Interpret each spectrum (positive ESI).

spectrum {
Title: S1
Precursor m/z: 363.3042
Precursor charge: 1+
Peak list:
- 363.305 : 1000 = C27H39+ precursor
- 281.225 : 237 = C21H29+
- 253.195 : 180 = C19H25+
- 251.179 : 272 = C19H23+
- 169.102 : 62
- 159.116 : 72 = C12H15+
- 119.086 : 55 = C9H11+
- 109.101 : 77 = C8H13+
- 107.085 : 59 = C8H11+
- 95.085 : 65 = C7H11+
- 93.070 : 60 = C7H9+
- 83.086 : 95 = C6H11+
- 81.070 : 174 = C6H9+
- 69.070 : 56 = C5H9+
}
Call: Ion C27H39+, likely [M+H-2H2O]+ of C27H42O2; structure open. Estimated probability 0.73. Retention time: 4.4 min.
Possible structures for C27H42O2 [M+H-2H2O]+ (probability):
- CC(C)=CC(O)CC(C)C1CC=C2C3=C(CCC21C)C1(C)CCC(O)CC1CC3 (in silico): 0.08
- CC(CC=CC(C)(C)O)C1CCC2C3=CC=C4CC(O)CCC4(C)C3CCC21C (in silico): 0.04
- something else: 0.88

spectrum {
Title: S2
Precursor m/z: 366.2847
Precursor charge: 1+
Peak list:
- 366.284 : 1000 = C18H40NO6+ precursor
- 240.232 : 32 = C15H30NO+
- 232.190 : 31 = C12H26NO3+
- 137.046 : 62
- 134.027 : 199
- 116.107 : 27 = C6H14NO+
- 110.071 : 30
- 98.096 : 40 = C6H12N+
- 88.021 : 35
- 84.081 : 57 = C5H10N+
- 70.065 : 39 = C4H8N+
- 59.050 : 326 = C3H7O+
- 58.066 : 365 = C3H8N+
- 57.034 : 42 = C3H5O+
}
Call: Ion C18H40NO6+, likely [M+H]+ of C18H39NO6; structure open. A better scan would help confirm this. Estimated probability 0.91. Retention time: 2.8 min.

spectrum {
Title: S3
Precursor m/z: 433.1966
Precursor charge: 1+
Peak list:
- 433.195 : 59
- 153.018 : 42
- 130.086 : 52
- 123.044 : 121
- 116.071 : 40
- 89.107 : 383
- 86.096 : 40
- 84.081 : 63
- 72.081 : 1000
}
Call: Tentative formulas, best first: C22H29N2O7+ 0.77. The first would be C22H28N2O7 as [M+H]+. Assuming C22H29N2O7+: assigned ions: 153.018 C7H5O4+, 130.086 C6H12NO2+, 123.044 C7H7O2+, 89.107 C4H13N2+, 84.081 C5H10N+, 72.081 C4H10N+. Retention time: 2.5 min.

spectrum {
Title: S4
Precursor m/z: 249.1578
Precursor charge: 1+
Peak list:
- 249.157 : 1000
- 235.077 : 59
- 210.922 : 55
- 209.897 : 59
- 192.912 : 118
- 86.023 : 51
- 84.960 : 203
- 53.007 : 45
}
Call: Composition C12H22N2NaO2+; not identified further. Another ion of the same compound would help confirm this. Retention time: 1.2 min.

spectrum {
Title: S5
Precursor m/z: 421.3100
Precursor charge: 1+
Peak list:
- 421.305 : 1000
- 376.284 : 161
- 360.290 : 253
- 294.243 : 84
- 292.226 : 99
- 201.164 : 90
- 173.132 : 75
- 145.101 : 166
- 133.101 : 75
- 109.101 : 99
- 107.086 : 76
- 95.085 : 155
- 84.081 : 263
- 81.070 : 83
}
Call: Small ions: 173.132 C13H17+, 145.101 C11H13+, 133.101 C10H13+, 109.101 C8H13+, 107.086 C8H11+, 95.085 C7H11+, 84.081 C5H10N+, 81.070 C6H9+. Often a marker: 84.081 (lysine or pipecolate immonium); isomers are possible. Retention time: 4.2 min.

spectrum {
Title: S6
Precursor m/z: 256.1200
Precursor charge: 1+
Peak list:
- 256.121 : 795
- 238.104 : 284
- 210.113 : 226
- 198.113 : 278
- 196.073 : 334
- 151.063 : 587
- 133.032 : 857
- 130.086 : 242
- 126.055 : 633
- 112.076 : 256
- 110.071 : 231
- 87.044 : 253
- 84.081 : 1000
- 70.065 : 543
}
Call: Small ions: 126.055 C6H8NO2+, 112.076 C6H10NO+, 110.071 C5H8N3+, 87.044 C4H7O2+, 84.081 C5H10N+, 70.065 C4H8N+. Often a marker: 110.071 (histidine immonium), 84.081 (lysine or pipecolate immonium), 70.065 (proline immonium); isomers are possible. Tentative formulas, best first: C10H15FN5O2+ 0.11. Retention time: 0.4 min.

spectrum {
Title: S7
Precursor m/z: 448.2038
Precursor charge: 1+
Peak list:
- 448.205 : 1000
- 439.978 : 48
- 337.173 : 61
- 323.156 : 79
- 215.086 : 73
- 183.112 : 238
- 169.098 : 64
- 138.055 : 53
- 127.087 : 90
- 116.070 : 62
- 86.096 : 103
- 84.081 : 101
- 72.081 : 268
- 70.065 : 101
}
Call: Small ions: 138.055 C7H8NO2+, 127.087 C6H11N2O+, 116.070 C5H10NO2+, 86.096 C5H12N+, 84.081 C5H10N+, 72.081 C4H10N+, 70.065 C4H8N+. Often a marker: 86.096 (leucine or isoleucine immonium), 84.081 (lysine or pipecolate immonium), 70.065 (proline immonium); isomers are possible. Retention time: 0.5 min.

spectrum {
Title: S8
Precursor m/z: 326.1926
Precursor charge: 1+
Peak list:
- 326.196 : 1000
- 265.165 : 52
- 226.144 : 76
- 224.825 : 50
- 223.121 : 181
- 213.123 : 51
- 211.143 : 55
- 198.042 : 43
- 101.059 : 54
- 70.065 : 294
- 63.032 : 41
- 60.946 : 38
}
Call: Small ions: 101.059 C5H9O2+, 70.065 C4H8N+. Often a marker: 70.065 (proline immonium); isomers are possible. Retention time: 1.0 min.

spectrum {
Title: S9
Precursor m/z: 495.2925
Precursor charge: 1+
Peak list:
- 495.292 : 388 = C27H43O8+ precursor
- 303.194 : 815 = C19H27O3+
- 285.184 : 1000 = C19H25O2+
- 267.174 : 986 = C19H23O+
- 249.164 : 338 = C19H21+
- 239.179 : 212 = C18H23+
- 182.081 : 431
- 165.054 : 270 = C9H9O3+
- 161.132 : 107 = C12H17+
- 145.101 : 250 = C11H13+
- 136.076 : 201
- 119.086 : 107 = C9H11+
- 107.086 : 196 = C8H11+
- 99.044 : 266 = C5H7O2+
}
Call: Ion formula probably C27H43O8+. A better scan would help confirm this. Estimated probability 0.76. Retention time: 4.4 min.

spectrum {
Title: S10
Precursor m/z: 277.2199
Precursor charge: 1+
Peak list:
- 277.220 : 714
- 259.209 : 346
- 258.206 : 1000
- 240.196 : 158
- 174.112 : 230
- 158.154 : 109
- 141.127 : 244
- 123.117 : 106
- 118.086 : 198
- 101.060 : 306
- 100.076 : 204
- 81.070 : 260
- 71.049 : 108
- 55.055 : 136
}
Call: Ion C14H30NO4+, likely [M+H]+ of C14H29NO4; structure open. What was isolated is the M+1 isotope of that ion. Estimated probability 0.78. Retention time: 2.7 min.

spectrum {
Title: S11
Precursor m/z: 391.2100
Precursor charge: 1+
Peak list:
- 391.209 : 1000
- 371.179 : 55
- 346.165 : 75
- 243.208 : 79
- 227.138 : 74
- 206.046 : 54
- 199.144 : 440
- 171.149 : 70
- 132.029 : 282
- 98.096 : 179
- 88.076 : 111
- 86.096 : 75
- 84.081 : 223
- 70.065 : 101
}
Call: Small ions: 171.149 C9H19N2O+, 98.096 C6H12N+, 88.076 C4H10NO+, 86.096 C5H12N+, 84.081 C5H10N+, 70.065 C4H8N+. Often a marker: 86.096 (leucine or isoleucine immonium), 84.081 (lysine or pipecolate immonium), 70.065 (proline immonium); isomers are possible. Retention time: 2.8 min.

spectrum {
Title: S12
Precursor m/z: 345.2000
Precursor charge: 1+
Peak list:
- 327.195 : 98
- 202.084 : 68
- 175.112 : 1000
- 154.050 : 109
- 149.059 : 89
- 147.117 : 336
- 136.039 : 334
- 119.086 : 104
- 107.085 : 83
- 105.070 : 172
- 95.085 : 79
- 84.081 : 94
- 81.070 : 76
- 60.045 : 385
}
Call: Small ions: 154.050 C7H8NO3+, 147.117 C11H15+, 119.086 C9H11+, 107.085 C8H11+, 105.070 C8H9+, 95.085 C7H11+, 84.081 C5H10N+, 81.070 C6H9+, 60.045 C2H6NO+. Tentative formulas, best first: C16H29N2O6+ 0.10. Retention time: 3.7 min.

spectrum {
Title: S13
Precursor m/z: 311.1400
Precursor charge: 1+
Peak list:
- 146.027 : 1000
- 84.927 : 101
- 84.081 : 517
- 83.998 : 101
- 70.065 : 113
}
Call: Small ions: 84.081 C5H10N+, 70.065 C4H8N+. Often a marker: 84.081 (lysine or pipecolate immonium); isomers are possible. Retention time: 1.9 min.

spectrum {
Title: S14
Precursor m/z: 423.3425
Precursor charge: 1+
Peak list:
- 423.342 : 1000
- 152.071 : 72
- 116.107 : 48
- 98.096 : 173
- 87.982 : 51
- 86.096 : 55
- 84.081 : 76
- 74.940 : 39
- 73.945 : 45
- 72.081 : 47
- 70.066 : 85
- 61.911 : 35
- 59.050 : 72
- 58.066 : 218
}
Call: Small ions: 152.071 C8H10NO2+, 116.107 C6H14NO+, 98.096 C6H12N+, 86.096 C5H12N+, 84.081 C5H10N+, 72.081 C4H10N+, 70.066 C4H8N+, 59.050 C3H7O+, 58.066 C3H8N+. Often a marker: 86.096 (leucine or isoleucine immonium), 84.081 (lysine or pipecolate immonium), 70.066 (proline immonium); isomers are possible. Tentative formulas, best first: C21H47N2O6+ 0.20. Retention time: 2.8 min.

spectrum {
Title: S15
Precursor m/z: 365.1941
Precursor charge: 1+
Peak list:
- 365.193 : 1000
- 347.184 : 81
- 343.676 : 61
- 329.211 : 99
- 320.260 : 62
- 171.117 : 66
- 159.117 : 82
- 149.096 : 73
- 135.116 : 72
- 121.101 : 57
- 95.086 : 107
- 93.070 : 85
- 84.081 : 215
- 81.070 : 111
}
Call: Losses from the precursor: H2O to 347.184. Small ions: 171.117 C13H15+, 159.117 C12H15+, 149.096 C10H13O+, 135.116 C10H15+, 121.101 C9H13+, 95.086 C7H11+, 93.070 C7H9+, 84.081 C5H10N+, 81.070 C6H9+. Often a marker: 84.081 (lysine or pipecolate immonium); isomers are possible. Retention time: 4.3 min.

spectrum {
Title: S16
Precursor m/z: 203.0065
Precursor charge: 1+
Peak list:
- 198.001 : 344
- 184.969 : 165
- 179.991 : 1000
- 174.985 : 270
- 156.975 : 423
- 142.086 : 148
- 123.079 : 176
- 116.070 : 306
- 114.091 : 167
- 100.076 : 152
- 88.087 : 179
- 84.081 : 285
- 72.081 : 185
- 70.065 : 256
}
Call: No annotation. Retention time: 0.3 min.

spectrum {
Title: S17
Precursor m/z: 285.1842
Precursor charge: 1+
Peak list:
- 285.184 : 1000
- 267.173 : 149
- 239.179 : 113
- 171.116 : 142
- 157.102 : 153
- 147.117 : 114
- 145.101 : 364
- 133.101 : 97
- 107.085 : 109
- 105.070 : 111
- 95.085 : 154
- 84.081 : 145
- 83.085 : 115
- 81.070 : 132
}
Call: Losses from the precursor: H2O to 267.173, CH2O2 to 239.179. Small ions: 171.116 C13H15+, 157.102 C12H13+, 147.117 C11H15+, 145.101 C11H13+, 133.101 C10H13+, 107.085 C8H11+, 105.070 C8H9+, 95.085 C7H11+, 84.081 C5H10N+, 83.085 C6H11+, 81.070 C6H9+. Often a marker: 84.081 (lysine or pipecolate immonium); isomers are possible. Retention time: 3.5 min.

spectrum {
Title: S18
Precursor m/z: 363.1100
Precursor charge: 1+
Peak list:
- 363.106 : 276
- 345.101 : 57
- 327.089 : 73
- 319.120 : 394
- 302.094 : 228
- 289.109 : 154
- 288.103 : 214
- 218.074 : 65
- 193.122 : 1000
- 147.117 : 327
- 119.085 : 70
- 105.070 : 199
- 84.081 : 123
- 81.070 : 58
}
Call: Losses from the precursor: CO2 to 319.120, C2H2O3 to 289.109. Small ions: 147.117 C11H15+, 119.085 C9H11+, 105.070 C8H9+, 84.081 C5H10N+, 81.070 C6H9+. Tentative formulas, best first: C18H20ClN2O4+ 0.19. Retention time: 3.1 min.

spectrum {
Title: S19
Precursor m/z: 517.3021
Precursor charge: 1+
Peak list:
- 517.301 : 512 = C28H37N8O2+ precursor
- 429.205 : 105 = C24H25N6O2+
- 289.820 : 82
- 280.056 : 82
- 86.096 : 104 = C5H12N+
- 72.081 : 1000 = C4H10N+
- 71.077 : 69
- 70.065 : 70 = C4H8N+
- 67.074 : 81
- 50.944 : 55
}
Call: Tentatively osimertinib, C=CC(=O)Nc1cc(Nc2nccc(-c3cn(C)c4ccccc34)n2)c(OC)cc1N(C)CCN(C)C or a related isomer (C28H33N7O2, [M+NH4]+). Estimated probability 0.67. Retention time: 2.2 min.
Possible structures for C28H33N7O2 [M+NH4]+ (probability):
- osimertinib, C=CC(=O)Nc1cc(Nc2nccc(-c3cn(C)c4ccccc34)n2)c(OC)cc1N(C)CCN(C)C: 0.10
- something else: 0.90

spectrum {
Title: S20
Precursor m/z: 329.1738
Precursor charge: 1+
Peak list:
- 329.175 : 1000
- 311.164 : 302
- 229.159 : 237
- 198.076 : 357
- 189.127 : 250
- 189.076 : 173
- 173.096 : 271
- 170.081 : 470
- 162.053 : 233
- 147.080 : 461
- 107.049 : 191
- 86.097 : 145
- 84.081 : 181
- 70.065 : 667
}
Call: Losses from the precursor: H2O to 311.164. Small ions: 86.097 C5H12N+, 84.081 C5H10N+, 70.065 C4H8N+. Often a marker: 86.097 (leucine or isoleucine immonium), 84.081 (lysine or pipecolate immonium), 70.065 (proline immonium); isomers are possible. Retention time: 2.8 min.

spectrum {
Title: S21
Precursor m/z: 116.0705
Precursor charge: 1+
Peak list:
- 116.070 : 224 = C5H10NO2+ precursor
- 102.022 : 77
- 101.025 : 21
- 98.975 : 23
- 98.096 : 25
- 98.060 : 48 = C5H8NO+
- 84.960 : 129
- 84.044 : 135 = C4H6NO+
- 74.938 : 30
- 74.024 : 32
- 71.069 : 27
- 70.065 : 1000 = C4H8N+
- 56.965 : 62
- 56.050 : 107 = C3H6N+
}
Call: Tentatively Proline, O=C(O)C1CCCN1 or a related isomer (C5H9NO2, [M+H]+). Class: Carboxylic acids and derivatives. Estimated probability 0.59. Retention time: 0.3 min.
Possible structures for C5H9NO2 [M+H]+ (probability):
- Proline, O=C(O)C1CCCN1: 0.43
- something else: 0.57

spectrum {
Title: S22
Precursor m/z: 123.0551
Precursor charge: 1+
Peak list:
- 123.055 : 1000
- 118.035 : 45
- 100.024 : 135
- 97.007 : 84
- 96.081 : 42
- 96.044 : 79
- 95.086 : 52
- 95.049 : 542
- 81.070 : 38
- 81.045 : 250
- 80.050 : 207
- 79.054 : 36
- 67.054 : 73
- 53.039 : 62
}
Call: Likely Nicotinamide, NC(=O)c1cccnc1 (C6H6N2O, [M+H]+). Retention time: 0.6 min.

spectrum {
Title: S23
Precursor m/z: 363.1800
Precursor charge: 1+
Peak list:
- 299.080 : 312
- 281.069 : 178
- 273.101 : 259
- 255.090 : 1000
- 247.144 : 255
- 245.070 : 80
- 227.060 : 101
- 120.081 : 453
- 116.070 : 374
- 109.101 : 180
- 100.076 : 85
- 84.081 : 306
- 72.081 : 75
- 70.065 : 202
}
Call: Small ions: 120.081 C8H10N+, 116.070 C5H10NO2+, 109.101 C8H13+, 100.076 C5H10NO+, 84.081 C5H10N+, 72.081 C4H10N+, 70.065 C4H8N+. Often a marker: 120.081 (phenylalanine immonium), 84.081 (lysine or pipecolate immonium), 70.065 (proline immonium); isomers are possible. Retention time: 2.6 min.

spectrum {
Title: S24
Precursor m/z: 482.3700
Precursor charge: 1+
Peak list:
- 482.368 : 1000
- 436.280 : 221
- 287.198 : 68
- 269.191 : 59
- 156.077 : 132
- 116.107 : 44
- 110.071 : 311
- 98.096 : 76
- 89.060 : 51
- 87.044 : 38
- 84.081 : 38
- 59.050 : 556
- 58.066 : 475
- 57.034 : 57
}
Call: Small ions: 116.107 C6H14NO+, 110.071 C5H8N3+, 98.096 C6H12N+, 89.060 C4H9O2+, 87.044 C4H7O2+, 84.081 C5H10N+, 59.050 C3H7O+, 58.066 C3H8N+, 57.034 C3H5O+. Often a marker: 110.071 (histidine immonium); isomers are possible. Retention time: 3.9 min.

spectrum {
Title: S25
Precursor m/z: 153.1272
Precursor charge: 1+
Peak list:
- 153.127 : 1000 = C10H17O+ precursor
- 129.979 : 151
- 111.968 : 392
- 111.080 : 142 = C7H11O+
- 107.085 : 216 = C8H11+
- 97.065 : 411 = C6H9O+
- 93.070 : 276 = C7H9+
- 83.049 : 961 = C5H7O+
- 79.054 : 202 = C6H7+
- 71.952 : 351
- 70.942 : 197
- 69.070 : 136 = C5H9+
- 67.055 : 125 = C5H7+
- 55.018 : 271 = C3H3O+
}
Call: Tentatively 2,4-Decadienal, CCCCCC=CC=CC=O or a related isomer (C10H16O, [M+H]+). Estimated probability 0.61. Retention time: 3.5 min.
Possible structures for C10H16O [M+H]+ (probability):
- 2,4-Decadienal, CCCCCC=CC=CC=O: 0.61
- dec-1-en-4-yn-3-ol, C=CC(O)C#CCCCCC: 0.07
- something else: 0.32

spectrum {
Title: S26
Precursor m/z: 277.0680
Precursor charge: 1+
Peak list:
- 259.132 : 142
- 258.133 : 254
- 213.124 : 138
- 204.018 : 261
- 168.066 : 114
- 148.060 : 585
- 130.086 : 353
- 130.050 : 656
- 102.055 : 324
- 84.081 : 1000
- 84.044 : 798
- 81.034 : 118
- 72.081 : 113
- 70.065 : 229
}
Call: Small ions: 130.086 C6H12NO2+, 130.050 C5H8NO3+, 102.055 C4H8NO2+, 84.081 C5H10N+, 84.044 C4H6NO+, 81.034 C5H5O+, 72.081 C4H10N+, 70.065 C4H8N+. Often a marker: 84.081 (lysine or pipecolate immonium), 84.044 (glutamate or glutamine fragment), 70.065 (proline immonium); isomers are possible. Retention time: 0.3 min.

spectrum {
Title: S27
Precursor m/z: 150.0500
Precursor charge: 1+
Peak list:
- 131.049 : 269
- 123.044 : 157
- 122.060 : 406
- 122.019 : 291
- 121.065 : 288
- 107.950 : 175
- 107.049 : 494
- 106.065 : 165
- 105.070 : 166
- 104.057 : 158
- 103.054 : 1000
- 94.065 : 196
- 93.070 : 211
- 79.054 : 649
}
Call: Losses from the precursor: C2H4 to 122.019. Small ions: 105.070 C8H9+, 103.054 C8H7+, 79.054 C6H7+. Retention time: 0.5 min.

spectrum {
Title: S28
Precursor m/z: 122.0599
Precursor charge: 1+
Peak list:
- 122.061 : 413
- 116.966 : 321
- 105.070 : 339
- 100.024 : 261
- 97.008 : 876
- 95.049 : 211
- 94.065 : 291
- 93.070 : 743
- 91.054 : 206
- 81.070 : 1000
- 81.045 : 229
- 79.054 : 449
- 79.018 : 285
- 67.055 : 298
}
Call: Composition C7H8NO+; not identified further. Retention time: 2.6 min.

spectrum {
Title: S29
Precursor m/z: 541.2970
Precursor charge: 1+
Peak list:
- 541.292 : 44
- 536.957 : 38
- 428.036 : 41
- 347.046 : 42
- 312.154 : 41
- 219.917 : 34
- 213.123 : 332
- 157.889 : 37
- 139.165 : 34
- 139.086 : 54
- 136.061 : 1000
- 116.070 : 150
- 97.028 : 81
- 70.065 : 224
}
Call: Small ions: 136.061 C5H6N5+, 116.070 C5H10NO2+, 97.028 C5H5O2+, 70.065 C4H8N+. Often a marker: 136.061 (protonated adenine), 70.065 (proline immonium); isomers are possible. Retention time: 0.6 min.

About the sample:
Organism or sample type: Mus musculus
Instrument: Q Exactive
Material: stool
Latitude and longitude as deposited: 42.06 N, 87.67 W
Treatment: BBS (control)
Method: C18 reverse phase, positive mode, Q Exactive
Strain: C57BL/6N
Extract: methanol-water (1:1)
Time: surgery
Sleep: ad libitum
Data set: ONR Primary - Stool
